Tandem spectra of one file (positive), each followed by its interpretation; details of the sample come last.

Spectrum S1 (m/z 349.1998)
strong (>30%): 225.1629 243.1749 [C17H23O+] 289.1796 [C18H25O3+ (loss of C2H4O2)]
medium (5-30%): 135.0815 [C9H11O+] 159.1188 169.1024 [C13H13+] 187.1133 [C13H15O+] 215.1788 271.1672 285.1875 [C19H25O2+ (loss of CH2O2 + H2O)]
What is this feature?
C20H29O5+; most likely C20H28O5 as [M+H]+. No structure assigned. tR 4.0 min.
Chance of each structure for C20H28O5 [M+H]+: CC(=O)OC1CCC2(C)C(C1)CC1OC3OC(=O)C4(C)CCC2C1C34 (0.18); other (0.82)

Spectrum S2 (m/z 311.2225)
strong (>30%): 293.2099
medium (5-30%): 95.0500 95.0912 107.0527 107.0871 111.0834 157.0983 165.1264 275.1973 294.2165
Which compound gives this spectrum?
C18H31O4+; most likely C18H30O4 as [M+H]+. No structure assigned. tR 5.7 min.

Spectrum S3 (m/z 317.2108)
strong (>30%): 149.0979 [C10H13O+] 201.1637 [C15H21+]
medium (5-30%): 119.0894 123.1202 145.1045 147.0827 150.1035 159.1178 [C12H15+] 163.1134 [C11H15O+] 271.2094
Identity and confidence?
C20H29O3+; most likely C20H28O3 as [M+H]+. No structure assigned. A better scan would help confirm this. tR 5.1 min.
Chance of each structure for C20H28O3 [M+H]+: C=CC1(C)CC2CCC3C(C)(C(=O)O)CCCC3(C)C2=CC1=O (0.24); C=C1C(=O)C23CCC4C(C)(C(=O)O)CCCC4(C)C2CCC1C3 (0.03); Spongia-13(16),14-dien-19-oic acid, CC1(C(=O)O)CCCC2(C)C1CCC1(C)c3cocc3CCC12 (0.03); other (0.70)

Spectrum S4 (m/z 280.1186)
strong (>30%): 173.1324 [C13H17+] 178.0511 [C9H8NO3+]
medium (5-30%): 131.0840 142.0769 147.1235 166.0494 189.1279 [C13H17O+ (loss of CHNO4)] 192.0661 [C10H10NO3+ (loss of C4H8O2)] 234.1183 247.0875
What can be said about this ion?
C14H18NO5+; most likely C14H17NO5 as [M+H]+. No structure assigned. Likely class: Carboxylic acids and derivatives. A better scan would help confirm this. tR 3.6 min.
Chance of each structure for C14H17NO5 [M+H]+: CC(C)CC(C(=O)O)N1Cc2c(O)cc(O)cc2C1=O (in silico) (0.15); other (0.85)

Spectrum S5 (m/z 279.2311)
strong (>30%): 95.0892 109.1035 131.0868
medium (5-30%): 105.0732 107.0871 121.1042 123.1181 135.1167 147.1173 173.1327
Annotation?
Ion formula C18H31O2+; adduct and structure open. A better scan would help confirm this. Some main peaks are unassigned, so the spectrum may be mixed. tR 6.2 min.

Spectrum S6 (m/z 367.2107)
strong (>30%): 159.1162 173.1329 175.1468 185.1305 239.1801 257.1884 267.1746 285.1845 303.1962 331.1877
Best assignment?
C20H31O6+; most likely C20H30O6 as [M+H]+. No structure assigned. tR 3.9 min.

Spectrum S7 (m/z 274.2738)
strong (>30%): 274.2743 [C16H36NO2+ (precursor)]
medium (5-30%): 256.2638 [C16H34NO+ (loss of H2O)]
weak (<5%): 102.0943 105.0734 106.0890 147.1211 175.1516 212.2336 230.2487 [C14H32NO+ (loss of C2H4O)] 257.2646
Identity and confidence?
C16H36NO2+; most likely C16H35NO2 as [M+H]+. No structure assigned. tR 4.9 min.
Chance of each structure: Lauryldiethanolamine, CCCCCCCCCCCCN(CCO)CCO as [M+H]+ (0.08); Palmitic acid, CCCCCCCCCCCCCCCC(=O)O as [M+NH4]+ (0.05); other (0.87)

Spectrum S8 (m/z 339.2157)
strong (>30%): 121.1032 145.1019 [C11H13+] 173.1341 [C13H17+] 229.1958 [C17H25+] 257.1901 [C18H25O+ (loss of CH6O4)] 275.1989
medium (5-30%): 133.1031 163.1120 [C11H15O+] 193.1229 [C12H17O2+] 258.1938
What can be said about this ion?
C19H31O5+; most likely C19H30O5 as [M+H]+. No structure assigned. A better scan would help confirm this. tR 4.6 min.

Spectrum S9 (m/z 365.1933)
strong (>30%): 207.1001 [C10H16NaO3+]
medium (5-30%): 105.0721 147.0874 173.1362 181.1009 208.1095 211.0874 225.1257 247.0868 319.1577
What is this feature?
Tentative composition C18H30NaO6+. A better scan would help confirm this. tR 4.9 min.

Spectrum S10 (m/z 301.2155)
strong (>30%): 187.1130 [C13H15O+]
medium (5-30%): 117.0714 [C9H9+] 159.1195 171.0832 173.0959 [C12H13O+] 188.1171 199.1122 [C14H15O+] 213.1250
weak (<5%): 145.1034 185.0965 [C13H13O+]
Identity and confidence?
C20H29O2+; most likely C20H28O2 as [M+H]+. No structure assigned. Likely class: Prenol lipids. tR 6.0 min.
Chance of each structure for C20H28O2 [M+H]+: 7-oxodehydroabietinol, CC(C)c1ccc2c(c1)C(=O)CC1C(C)(CO)CCCC21C (0.24); other (0.76)

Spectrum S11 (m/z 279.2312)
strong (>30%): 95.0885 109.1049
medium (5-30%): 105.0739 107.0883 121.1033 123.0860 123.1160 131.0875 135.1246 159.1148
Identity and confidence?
Ion formula C18H31O2+; adduct and structure open. Some main peaks are unassigned, so the spectrum may be mixed. tR 6.0 min.

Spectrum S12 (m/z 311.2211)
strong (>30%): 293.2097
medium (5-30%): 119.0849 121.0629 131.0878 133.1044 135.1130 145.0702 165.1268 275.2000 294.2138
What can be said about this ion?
Ion formula C18H31O4+; adduct and structure open. A better scan would help confirm this. tR 5.8 min.

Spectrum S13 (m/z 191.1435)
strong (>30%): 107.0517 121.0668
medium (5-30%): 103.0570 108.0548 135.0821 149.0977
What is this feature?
Tentative composition C13H19O+. The call may need more than this one scan. Some main peaks are unassigned, so the spectrum may be mixed. tR 5.2 min.

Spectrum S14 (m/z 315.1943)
strong (>30%): 187.1125 [C13H15O+]
medium (5-30%): 147.0804 [C10H11O+] 161.1303 171.0781 [C10H12NaO+] 188.1154 199.1121 209.1358 213.1277 [C15H17O+] 295.2399 315.1905
Best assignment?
Tentative composition C18H28NaO3+. This ion alone may not settle the call. tR 5.9 min.

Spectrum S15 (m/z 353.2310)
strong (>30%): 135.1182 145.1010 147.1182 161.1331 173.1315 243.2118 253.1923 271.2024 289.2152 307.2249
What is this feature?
Ion formula C20H33O5+; adduct and structure open. A better scan would help confirm this. tR 4.2 min.

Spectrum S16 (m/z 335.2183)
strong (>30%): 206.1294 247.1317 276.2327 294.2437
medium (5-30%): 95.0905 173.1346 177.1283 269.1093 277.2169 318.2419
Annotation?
Tentative composition C18H32NaO4+. A better scan would help confirm this. Some main peaks are unassigned, so the spectrum may be mixed. tR 6.1 min.

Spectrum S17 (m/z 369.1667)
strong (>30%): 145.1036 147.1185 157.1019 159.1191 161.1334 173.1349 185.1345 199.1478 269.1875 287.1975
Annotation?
Tentative composition C20H26NaO5+. tR 4.0 min.

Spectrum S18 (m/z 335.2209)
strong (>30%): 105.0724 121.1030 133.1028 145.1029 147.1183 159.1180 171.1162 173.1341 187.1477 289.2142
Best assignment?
Ion formula C20H31O4+; adduct and structure open. A better scan would help confirm this. tR 4.3 min.

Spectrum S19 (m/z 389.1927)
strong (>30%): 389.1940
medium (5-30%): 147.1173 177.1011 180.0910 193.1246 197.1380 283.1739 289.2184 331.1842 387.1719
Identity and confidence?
Tentative composition C20H30NaO6+. A better scan would help confirm this. tR 4.2 min.

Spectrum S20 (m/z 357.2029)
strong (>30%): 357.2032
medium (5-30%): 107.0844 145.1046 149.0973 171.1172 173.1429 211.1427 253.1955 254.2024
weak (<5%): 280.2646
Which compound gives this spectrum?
Tentative composition C20H30NaO4+. tR 5.0 min.

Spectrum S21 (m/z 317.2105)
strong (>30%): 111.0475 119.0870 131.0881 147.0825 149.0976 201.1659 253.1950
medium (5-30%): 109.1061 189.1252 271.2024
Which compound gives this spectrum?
Ion formula C20H29O3+; adduct and structure open. tR 5.0 min.

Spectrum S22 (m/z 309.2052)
strong (>30%): 245.1906 [C17H25O+ (loss of CH2O2 + H2O)]
medium (5-30%): 105.0720 109.0323 109.1059 133.0667 151.1134 [C10H15O+] 175.1132 [C12H15O+] 179.1065 [C11H15O2+] 193.1258 246.1933
Annotation?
Ion formula C18H29O4+; adduct and structure open. A better scan would help confirm this. tR 5.5 min.
Chance of each structure for C18H28O4 [M+H]+: CC(C)CC1C(=O)OC2OC3(C)CCC4C(C)CCC1C24O3 (0.17); CCCCC1C(=O)OC2OC3(C)CCC4C(C)CCC1C24O3 (0.14); 16-B1-PhytoP (LMFA02030004), CCC(O)C=CC1=C(CCCCCCCC(=O)O)C(=O)CC1 (0.04); other (0.65)

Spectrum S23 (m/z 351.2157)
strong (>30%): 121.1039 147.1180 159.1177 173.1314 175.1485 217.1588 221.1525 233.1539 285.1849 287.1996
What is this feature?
C20H31O5+; most likely C20H30O5 as [M+H]+. No structure assigned. tR 3.8 min.

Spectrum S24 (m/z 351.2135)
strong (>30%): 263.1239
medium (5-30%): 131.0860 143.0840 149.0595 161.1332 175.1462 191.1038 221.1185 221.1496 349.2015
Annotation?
Ion formula C18H32NaO5+; adduct and structure open. A better scan would help confirm this. tR 5.1 min.

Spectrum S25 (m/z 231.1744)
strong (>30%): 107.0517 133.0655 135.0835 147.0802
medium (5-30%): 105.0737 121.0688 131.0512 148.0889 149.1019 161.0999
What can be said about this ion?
Tentative composition C16H23O+. A better scan would help confirm this. Some main peaks are unassigned, so the spectrum may be mixed. tR 6.3 min.

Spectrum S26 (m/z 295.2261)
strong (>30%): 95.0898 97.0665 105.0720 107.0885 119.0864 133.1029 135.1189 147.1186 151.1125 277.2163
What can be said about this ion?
Tentative composition C18H31O3+. Some main peaks are unassigned, so the spectrum may be mixed. tR 6.1 min.

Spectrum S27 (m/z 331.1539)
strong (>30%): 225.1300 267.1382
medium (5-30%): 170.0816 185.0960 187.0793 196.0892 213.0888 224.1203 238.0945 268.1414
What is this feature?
C19H23O5+; most likely C19H22O5 as [M+H]+. No structure assigned. tR 3.6 min.

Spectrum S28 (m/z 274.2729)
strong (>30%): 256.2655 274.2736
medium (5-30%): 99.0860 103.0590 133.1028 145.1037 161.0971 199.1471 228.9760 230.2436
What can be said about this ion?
Tentative composition C16H36NO2+. tR 5.0 min.

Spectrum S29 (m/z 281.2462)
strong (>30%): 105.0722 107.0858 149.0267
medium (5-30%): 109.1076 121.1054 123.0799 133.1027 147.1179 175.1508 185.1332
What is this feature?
Tentative composition C18H33O2+. Some main peaks are unassigned, so the spectrum may be mixed. tR 6.4 min.

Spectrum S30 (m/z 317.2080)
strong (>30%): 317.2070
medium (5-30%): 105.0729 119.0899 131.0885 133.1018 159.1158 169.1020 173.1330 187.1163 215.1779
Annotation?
Small ions: 133.1018 C10H13+. tR 6.2 min.

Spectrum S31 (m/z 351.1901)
strong (>30%): 132.0823 [C9H10N+] 192.1027 [C11H14NO2+]
medium (5-30%): 114.1293 [C7H16N+] 133.0859 135.0818 [C9H11O+] 159.1169 [C12H15+] 187.1475 193.1067 285.1830 [C14H25N2O4+ (loss of C4H2O)]
weak (<5%): 117.0625
Identity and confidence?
C18H27N2O5+; most likely C18H26N2O5 as [M+H]+. No structure assigned. tR 3.6 min.
Chance of each structure for C18H26N2O5 [M+H]+: CC(C)CC(NC(=O)C(Cc1ccccc1)NCCC(=O)O)C(=O)O (0.37); other (0.63)

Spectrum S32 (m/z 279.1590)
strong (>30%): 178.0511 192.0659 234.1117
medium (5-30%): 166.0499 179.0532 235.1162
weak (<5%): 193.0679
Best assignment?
Ion formula C16H23O4+; adduct and structure open. A better scan would help confirm this. Some main peaks are unassigned, so the spectrum may be mixed. tR 3.5 min.

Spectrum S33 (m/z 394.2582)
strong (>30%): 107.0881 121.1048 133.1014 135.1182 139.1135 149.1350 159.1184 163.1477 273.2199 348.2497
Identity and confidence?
Small ions: 159.1184 C12H15+, 139.1135 C9H15O+, 135.1182 C10H15+, 133.1014 C10H13+. tR 4.9 min.

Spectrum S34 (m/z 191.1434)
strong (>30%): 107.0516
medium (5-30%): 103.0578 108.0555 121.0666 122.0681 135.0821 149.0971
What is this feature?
Tentative composition C13H19O+. The call may need more than this one scan. Some main peaks are unassigned, so the spectrum may be mixed. tR 5.2 min.

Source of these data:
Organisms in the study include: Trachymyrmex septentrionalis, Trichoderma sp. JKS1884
Acquired on: maXis
Study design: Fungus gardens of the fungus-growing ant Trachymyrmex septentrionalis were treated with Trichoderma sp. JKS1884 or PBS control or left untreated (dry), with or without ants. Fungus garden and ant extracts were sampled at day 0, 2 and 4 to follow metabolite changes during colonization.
This injection: extract: dichloromethane:methanol 2:1; treatment: Trichoderma sp. JKS1884; time: day 0; material: fungus garden
Study: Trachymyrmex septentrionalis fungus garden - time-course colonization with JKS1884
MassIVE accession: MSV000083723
